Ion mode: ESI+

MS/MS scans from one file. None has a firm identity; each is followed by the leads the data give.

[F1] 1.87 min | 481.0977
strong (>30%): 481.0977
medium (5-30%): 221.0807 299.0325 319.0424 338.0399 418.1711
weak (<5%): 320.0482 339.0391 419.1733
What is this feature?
The ion is C21H21O13+. This scan alone may not settle the call.

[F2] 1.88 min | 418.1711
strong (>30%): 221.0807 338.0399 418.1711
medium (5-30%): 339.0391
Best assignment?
Ion formula probably C18H28NO10+. This scan alone may not settle the call.

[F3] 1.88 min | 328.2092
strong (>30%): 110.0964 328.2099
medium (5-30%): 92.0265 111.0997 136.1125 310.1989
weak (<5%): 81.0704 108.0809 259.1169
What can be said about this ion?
Tentatively hydroquinidine, CCC1CN2CCC1CC2C(O)c1ccnc2ccc(OC)cc12 (C20H26N2O2, [M+H]+). Class: Quinolines and derivatives. What was isolated is the M+1 isotope of that ion. Confidence 0.59.

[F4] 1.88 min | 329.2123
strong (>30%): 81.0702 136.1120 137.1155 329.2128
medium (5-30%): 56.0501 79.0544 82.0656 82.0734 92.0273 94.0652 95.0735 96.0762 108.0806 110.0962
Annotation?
Small ions: 110.0962 C7H12N+, 108.0806 C7H10N+, 94.0652 C6H8N+, 82.0656 C5H8N+, 81.0702 C6H9+, 79.0544 C6H7+.

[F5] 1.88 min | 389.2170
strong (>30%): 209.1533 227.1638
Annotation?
Ion formula probably C19H33O8+. This scan alone may not settle the call. Confidence 0.87.
Chance of each structure for C19H32O8 [M+H]+: 9,13-Dihydroxy-4-megastigmen-3-one 9-glucoside, CC(CCC1C(CO)=CC(=O)CC1(C)C)OC1OC(CO)C(O)C(O)C1O, p=30%; CC(CCC1C2(C)COC1(C)CC(=O)C2)OC1OC(CO)C(O)C(O)C1O, p=4%; none of these, p=66%
Peak formulas, by exact mass: 209.1533 = C13H21O2+; 227.1638 = C13H23O3+

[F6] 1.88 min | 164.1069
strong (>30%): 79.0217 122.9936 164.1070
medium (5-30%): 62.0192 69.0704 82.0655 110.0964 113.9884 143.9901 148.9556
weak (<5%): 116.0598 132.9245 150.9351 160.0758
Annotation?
The ion is C10H14NO+.

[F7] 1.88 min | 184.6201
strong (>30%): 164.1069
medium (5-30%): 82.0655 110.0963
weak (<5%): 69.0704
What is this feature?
Not annotated.

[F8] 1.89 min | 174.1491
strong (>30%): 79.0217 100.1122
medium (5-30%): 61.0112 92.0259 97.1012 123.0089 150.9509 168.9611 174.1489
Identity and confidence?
Ion C9H20NO2+, likely [M+H]+ of C9H19NO2; structure open. Confidence 0.74.
Peak formulas, by exact mass: 97.1012 = C7H13+; 100.1122 = C6H14N+; 174.1489 = precursor
